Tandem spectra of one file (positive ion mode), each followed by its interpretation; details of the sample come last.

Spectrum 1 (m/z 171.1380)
(79.055,5) C6H7+
(81.071,5) C6H9+
(83.050,6) C5H7O+
(83.086,5) C6H11+
(85.065,2) C5H9O+
(88.953,2)
(93.070,9) C7H9+
(95.050,3)
(95.086,6) C7H11+
(97.065,7) C6H9O+
(97.102,3) C7H13+
(99.044,3) C5H7O2+
(101.060,7) C5H9O2+
(107.086,12) C8H11+
(109.065,3) C7H9O+
(109.102,5) C8H13+
(111.044,14)
(111.081,9) C7H11O+
(125.060,5)
(125.096,12) C8H13O+
(129.091,2) C7H13O2+
(135.081,4)
(135.117,4)
(143.086,2)
(153.055,2)
(153.091,10)
(153.127,4) C10H17O+
(171.138,100) C10H19O2+ precursor
Assignment: Ion C10H19O2+, likely [M+H]+ of C10H18O2; structure open. Eluted at 8.5 min.

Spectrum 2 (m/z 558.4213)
(81.071,7) C6H9+
(85.065,4) C5H9O+
(93.070,5) C7H9+
(95.050,5) C6H7O+
(95.086,6) C7H11+
(97.065,7) C6H9O+
(99.045,6) C5H7O2+
(99.081,7) C6H11O+
(101.097,4) C6H13O+
(107.086,6) C8H11+
(109.065,6) C7H9O+
(109.102,4) C8H13+
(111.081,4)
(113.060,5) C6H9O2+
(115.076,18) C6H11O2+
(117.091,100) C6H13O2+
(119.086,4) C9H11+
(121.065,4)
(121.102,5)
(123.081,6)
(127.076,4)
(133.102,5)
(137.096,4)
(139.075,4)
(149.096,4)
(175.133,43) C9H19O3+
(233.175,17) C12H25O4+
(291.217,4) C15H31O5+
Assignment: Tentatively PPG (9), CC(O)COC(C)COC(C)COC(C)COC(C)COC(C)COC(C)COC(C)COC(C)CO (C27H56O10, [M+NH4]+). Class: Organooxygen compounds. Eluted at 8.5 min.
Chance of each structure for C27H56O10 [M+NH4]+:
- PPG (9), CC(O)COC(C)COC(C)COC(C)COC(C)COC(C)COC(C)COC(C)COC(C)CO: 63%
- none of these: 37%

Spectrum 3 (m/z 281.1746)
(81.070,23) C6H9+
(93.070,19) C7H9+
(95.050,16) C6H7O+
(95.086,31) C7H11+
(99.045,14) C5H7O2+
(107.086,26) C8H11+
(109.065,19) C7H9O+
(109.101,26) C8H13+
(119.086,20) C9H11+
(121.101,23)
(123.081,20)
(133.101,22)
(135.081,15)
(137.096,19)
(147.117,17)
(149.023,19) C8H5O3+
(179.106,14) C11H15O2+
(195.081,39)
(217.158,18) C15H21O+
(220.060,44)
(221.063,63)
(221.153,26) C14H21O2+
(235.169,22) C15H23O2+
(237.127,100)
(245.154,26) C16H21O2+
(263.164,48) C16H23O3+
(263.200,15)
(281.174,44) C16H25O4+ precursor
Assignment: Ion C16H25O4+, likely [M+H]+ of C16H24O4; structure open. Eluted at 8.3 min.

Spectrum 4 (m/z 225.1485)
(81.070,73) C6H9+
(93.070,44) C7H9+
(95.086,91) C7H11+
(99.044,73) C5H7O2+
(100.112,48)
(105.070,44) C8H9+
(107.086,57) C8H11+
(109.065,48) C7H9O+
(109.101,68) C8H13+
(113.060,42) C6H9O2+
(119.086,61) C9H11+
(121.101,54)
(123.081,45)
(127.075,36) C7H11O2+
(133.101,55)
(137.096,52)
(147.117,95)
(151.112,37) C10H15O+
(161.132,61) C12H17+
(165.091,39) C10H13O2+
(165.127,64) C11H17O+
(179.143,45) C12H19O+
(189.127,41) C13H17O+
(189.164,35)
(193.122,38) C12H17O2+
(207.138,100) C13H19O2+
(207.174,40)
(225.148,73) C13H21O3+ precursor
Assignment: Ion C13H21O3+, likely [M+H]+ of C13H20O3; structure open. Eluted at 8.4 min.

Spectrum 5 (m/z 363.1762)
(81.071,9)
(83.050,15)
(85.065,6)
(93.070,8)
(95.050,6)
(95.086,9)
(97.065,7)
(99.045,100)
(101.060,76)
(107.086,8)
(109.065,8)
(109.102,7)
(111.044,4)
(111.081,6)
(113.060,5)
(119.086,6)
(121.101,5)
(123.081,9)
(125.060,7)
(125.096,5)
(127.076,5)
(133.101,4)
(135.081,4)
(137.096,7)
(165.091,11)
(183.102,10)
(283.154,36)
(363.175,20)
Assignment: Small ions: 125.060 C7H9O2+, 119.086 C9H11+, 111.081 C7H11O+, 109.102 C8H13+, 109.065 C7H9O+, 107.086 C8H11+, 101.060 C5H9O2+, 99.045 C5H7O2+, 97.065 C6H9O+, 95.086 C7H11+, 95.050 C6H7O+, 93.070 C7H9+, 85.065 C5H9O+, 81.071 C6H9+. Eluted at 8.0 min.

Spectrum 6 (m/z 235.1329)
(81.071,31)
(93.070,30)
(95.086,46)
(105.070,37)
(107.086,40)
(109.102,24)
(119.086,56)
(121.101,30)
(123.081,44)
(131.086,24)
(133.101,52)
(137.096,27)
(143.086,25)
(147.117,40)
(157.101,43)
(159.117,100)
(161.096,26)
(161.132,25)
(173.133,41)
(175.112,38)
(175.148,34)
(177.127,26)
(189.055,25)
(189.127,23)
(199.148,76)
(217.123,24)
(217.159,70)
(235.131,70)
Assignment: Precursor loses H2O to 217.123, CH2O2 to 189.127, C2H4O2 to 175.112, C2H2O3 to 161.132. Small ions: 173.133 C13H17+, 161.132 C12H17+, 161.096 C11H13O+, 159.117 C12H15+, 157.101 C12H13+, 143.086 C11H11+, 131.086 C10H11+, 119.086 C9H11+, 109.102 C8H13+, 107.086 C8H11+, 105.070 C8H9+, 95.086 C7H11+, 93.070 C7H9+, 81.071 C6H9+. Eluted at 8.0 min.

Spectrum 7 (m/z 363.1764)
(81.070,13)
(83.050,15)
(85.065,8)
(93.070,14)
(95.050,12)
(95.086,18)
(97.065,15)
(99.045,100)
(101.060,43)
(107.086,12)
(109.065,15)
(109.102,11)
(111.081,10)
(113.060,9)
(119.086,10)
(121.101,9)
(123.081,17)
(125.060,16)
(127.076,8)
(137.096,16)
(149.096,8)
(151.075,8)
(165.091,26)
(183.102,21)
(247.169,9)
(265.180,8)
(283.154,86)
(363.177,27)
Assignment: Small ions: 127.076 C7H11O2+, 125.060 C7H9O2+, 119.086 C9H11+, 113.060 C6H9O2+, 111.081 C7H11O+, 109.102 C8H13+, 109.065 C7H9O+, 107.086 C8H11+, 101.060 C5H9O2+, 99.045 C5H7O2+, 97.065 C6H9O+, 95.086 C7H11+, 95.050 C6H7O+, 93.070 C7H9+, 85.065 C5H9O+, 83.050 C5H7O+, 81.070 C6H9+. Tentative formulas, best first: C15H27N2O8+ (score 0.41, explains 100%). Eluted at 8.4 min.

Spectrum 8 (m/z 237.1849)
(81.070,61) C6H9+
(83.050,32) C5H7O+
(93.070,51) C7H9+
(95.086,76) C7H11+
(99.045,31) C5H7O2+
(105.070,35) C8H9+
(107.086,72) C8H11+
(109.065,45) C7H9O+
(109.102,63) C8H13+
(119.086,41) C9H11+
(121.101,60)
(123.081,48)
(133.101,42)
(135.081,37)
(135.117,44)
(137.060,48) C8H9O2+
(137.096,34)
(145.101,34)
(149.096,36)
(159.117,49) C12H15+
(163.112,37) C11H15O+
(173.133,43) C13H17+
(177.127,54) C12H17O+
(179.107,36) C11H15O2+
(191.143,54) C13H19O+
(219.138,100)
(219.173,47)
(237.185,63) C15H25O2+ precursor
Assignment: Ion C15H25O2+, likely [M+H]+ of C15H24O2; structure open. Eluted at 8.4 min.

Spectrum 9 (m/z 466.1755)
(83.050,10) C5H7O+
(175.015,2)
(337.023,58) C11H15O8P2+
(393.086,100) C15H23O8P2+
(449.149,16) C19H31O8P2+
Assignment: Tentative composition C19H34NO8P2+. This ion alone may not settle the call. Eluted at 8.1 min.

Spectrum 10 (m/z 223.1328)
(81.070,66) C6H9+
(85.065,37) C5H9O+
(93.070,60) C7H9+
(95.086,75) C7H11+
(99.044,42) C5H7O2+
(105.070,38) C8H9+
(107.086,86) C8H11+
(109.065,45) C7H9O+
(109.101,53) C8H13+
(119.086,42) C9H11+
(121.101,73)
(123.081,49)
(133.101,39)
(135.081,35)
(135.117,43)
(137.096,49)
(145.101,50) C11H13+
(147.117,49)
(149.096,44)
(159.117,38) C12H15+
(163.112,69) C11H15O+
(163.148,53)
(165.091,39) C10H13O2+
(177.127,48) C12H17O+
(187.148,51)
(205.122,68) C13H17O2+
(205.159,100)
(223.133,97) C13H19O3+ precursor
Assignment: The ion is C13H19O3+. Eluted at 8.3 min.

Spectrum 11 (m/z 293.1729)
(81.071,12) C6H9+
(91.055,54) C7H7+
(93.070,10) C7H9+
(95.086,15) C7H11+
(97.065,7) C6H9O+
(105.070,8) C8H9+
(107.086,12) C8H11+
(109.065,8) C7H9O+
(109.102,10) C8H13+
(111.081,7) C7H11O+
(119.086,10) C9H11+
(121.101,11)
(123.081,11)
(133.101,9)
(135.081,7)
(135.117,7)
(137.096,7)
(145.101,7) C11H13+
(147.117,9)
(149.096,7)
(149.133,7) C11H17+
(159.117,7) C12H15+
(219.058,8)
(233.153,7) C15H21O2+
(247.169,6)
(275.164,15)
(275.200,12)
(293.173,100) C15H26NaO4+ precursor
Assignment: Ion C15H26NaO4+, likely [M+Na]+ of C15H26O4; structure open. This scan alone may not settle the call. Eluted at 8.4 min.

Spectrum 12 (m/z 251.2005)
(81.070,71) C6H9+
(93.070,41) C7H9+
(95.086,84) C7H11+
(105.070,30) C8H9+
(107.086,50) C8H11+
(109.065,28) C7H9O+
(109.101,61) C8H13+
(119.086,34) C9H11+
(121.101,49)
(123.081,29)
(123.117,31) C9H15+
(131.086,27) C10H11+
(133.101,39)
(135.081,27)
(135.117,32)
(145.101,38)
(147.117,43)
(149.096,34)
(159.117,26)
(163.112,29) C11H15O+
(173.133,32) C13H17+
(187.148,34) C14H19+
(191.107,28)
(191.143,33) C13H19O+
(205.159,47) C14H21O+
(215.143,34)
(233.154,100)
(251.201,44) C16H27O2+ precursor
Assignment: The ion is C16H27O2+. Eluted at 8.0 min.

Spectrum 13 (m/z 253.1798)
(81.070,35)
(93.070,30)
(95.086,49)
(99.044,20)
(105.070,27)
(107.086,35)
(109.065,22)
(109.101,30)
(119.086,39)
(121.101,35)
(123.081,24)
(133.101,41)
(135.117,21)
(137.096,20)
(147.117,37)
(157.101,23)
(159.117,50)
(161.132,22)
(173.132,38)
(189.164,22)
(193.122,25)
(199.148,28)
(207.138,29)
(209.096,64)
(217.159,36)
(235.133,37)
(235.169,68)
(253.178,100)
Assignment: Precursor loses H2O to 235.169, 2 H2O to 217.159, C2H6O to 207.138, 3 H2O to 199.148. Small ions: 161.132 C12H17+, 119.086 C9H11+, 109.101 C8H13+, 109.065 C7H9O+, 107.086 C8H11+, 105.070 C8H9+, 99.044 C5H7O2+, 95.086 C7H11+, 93.070 C7H9+, 81.070 C6H9+. Eluted at 7.8 min.

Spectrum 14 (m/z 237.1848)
(81.070,49) C6H9+
(83.050,35) C5H7O+
(93.070,48) C7H9+
(95.086,63) C7H11+
(105.070,30) C8H9+
(107.086,65) C8H11+
(109.065,37) C7H9O+
(109.102,51) C8H13+
(119.086,34) C9H11+
(121.065,30) C8H9O+
(121.101,54)
(123.081,33)
(131.086,29)
(133.101,38)
(135.081,33)
(135.117,33)
(137.096,35)
(149.096,30)
(149.133,43) C11H17+
(159.117,49) C12H15+
(173.133,43) C13H17+
(177.127,57) C12H17O+
(179.107,57) C11H15O2+
(191.143,56) C13H19O+
(195.138,42) C12H19O2+
(219.138,100)
(219.173,34)
(237.184,39) C15H25O2+ precursor
Assignment: Ion C15H25O2+, likely [M+H]+ of C15H24O2; structure open. Eluted at 8.2 min.

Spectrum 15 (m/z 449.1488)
(83.050,29) C5H7O+
(141.070,2)
(147.117,4)
(151.015,4) C4H8O4P+
(159.080,3)
(163.015,5) C5H8O4P+
(175.015,4) C6H8O4P+
(227.047,3)
(260.992,7) C5H11O8P2+
(337.023,92) C11H15O8P2+
(393.086,100) C15H23O8P2+
(449.150,7) C19H31O8P2+ precursor
Assignment: Tentatively CC(C)(C)c1ccc(OP2(=O)OCC3(COP(=O)(O)OC3)CO2)c(C(C)(C)C)c1 (C19H30O8P2, [M+H]+). Eluted at 8.2 min.
Chance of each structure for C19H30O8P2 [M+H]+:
- CC(C)(C)c1ccc(OP2(=O)OCC3(COP(=O)(O)OC3)CO2)c(C(C)(C)C)c1: 51%
- none of these: 49%

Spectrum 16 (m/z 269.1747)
(81.070,77) C6H9+
(83.086,25) C6H11+
(93.070,48) C7H9+
(95.086,97) C7H11+
(97.065,31) C6H9O+
(107.086,54) C8H11+
(109.102,71) C8H13+
(111.044,79) C6H7O2+
(111.081,24) C7H11O+
(119.086,37) C9H11+
(121.101,59)
(123.117,32) C9H15+
(131.086,24) C10H11+
(133.101,36)
(135.117,48)
(145.101,27) C11H13+
(147.117,29)
(149.133,27) C11H17+
(159.117,37) C12H15+
(173.133,26) C13H17+
(205.159,29) C14H21O+
(215.179,24)
(223.169,25) C14H23O2+
(233.154,58) C15H21O2+
(233.190,31)
(251.164,64) C15H23O3+
(251.201,100)
(269.174,29) C15H25O4+ precursor
Assignment: The ion is C15H25O4+. Eluted at 8.5 min.

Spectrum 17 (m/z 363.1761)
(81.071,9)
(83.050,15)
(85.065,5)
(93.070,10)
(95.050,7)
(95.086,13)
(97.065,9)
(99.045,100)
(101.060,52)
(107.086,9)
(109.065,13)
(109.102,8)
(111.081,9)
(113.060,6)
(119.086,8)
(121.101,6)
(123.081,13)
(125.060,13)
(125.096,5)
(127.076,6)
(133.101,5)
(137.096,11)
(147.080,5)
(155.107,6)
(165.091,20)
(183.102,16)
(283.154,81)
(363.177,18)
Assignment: Small ions: 155.107 C9H15O2+, 127.076 C7H11O2+, 125.096 C8H13O+, 125.060 C7H9O2+, 119.086 C9H11+, 113.060 C6H9O2+, 111.081 C7H11O+, 109.102 C8H13+, 109.065 C7H9O+, 107.086 C8H11+, 101.060 C5H9O2+, 99.045 C5H7O2+, 97.065 C6H9O+, 95.086 C7H11+, 95.050 C6H7O+, 93.070 C7H9+, 85.065 C5H9O+, 83.050 C5H7O+. Eluted at 8.2 min.

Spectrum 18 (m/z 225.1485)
(81.070,54) C6H9+
(83.086,29) C6H11+
(93.070,35) C7H9+
(95.050,27) C6H7O+
(95.086,60) C7H11+
(97.065,28) C6H9O+
(99.045,42) C5H7O2+
(100.113,100)
(105.070,30) C8H9+
(107.086,45) C8H11+
(109.065,37) C7H9O+
(109.102,46) C8H13+
(113.060,44) C6H9O2+
(119.086,41) C9H11+
(121.101,36)
(123.081,34)
(133.101,34)
(137.096,28)
(147.117,56)
(151.112,26) C10H15O+
(161.132,36) C12H17+
(165.091,29) C10H13O2+
(165.127,39) C11H17O+
(179.143,34) C12H19O+
(189.164,26)
(207.138,72) C13H19O2+
(207.174,27)
(225.149,53) C13H21O3+ precursor
Assignment: Ion C13H21O3+, likely [M+H]+ of C13H20O3; structure open. Eluted at 8.5 min.

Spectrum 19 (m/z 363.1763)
(81.070,7) C6H9+
(83.050,13) C5H7O+
(85.065,4) C5H9O+
(93.070,7) C7H9+
(95.050,6) C6H7O+
(95.086,8) C7H11+
(97.065,6) C6H9O+
(99.045,100) C5H7O2+
(101.060,70) C5H9O2+
(105.070,4)
(107.086,6) C8H11+
(109.065,8) C7H9O+
(109.102,6) C8H13+
(111.081,5) C7H11O+
(113.060,5) C6H9O2+
(119.086,4) C9H11+
(121.101,4)
(123.081,8)
(125.060,6) C7H9O2+
(125.096,4)
(127.076,4) C7H11O2+
(135.081,4)
(137.096,6)
(149.096,4)
(165.091,10) C10H13O2+
(183.102,7) C10H15O3+
(283.154,38) C15H23O5+
(363.177,19) C18H28NaO6+ precursor
Assignment: Tentative composition C18H28NaO6+. This ion alone may not settle the call. Eluted at 7.9 min.

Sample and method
Species named by the depositors: Lingulodinium
Acquired on: Q Exactive
Material: sea spray aerosol (PPL extracted)
Method: positive mode
Setting: coastal pier, red tide bloom
Title: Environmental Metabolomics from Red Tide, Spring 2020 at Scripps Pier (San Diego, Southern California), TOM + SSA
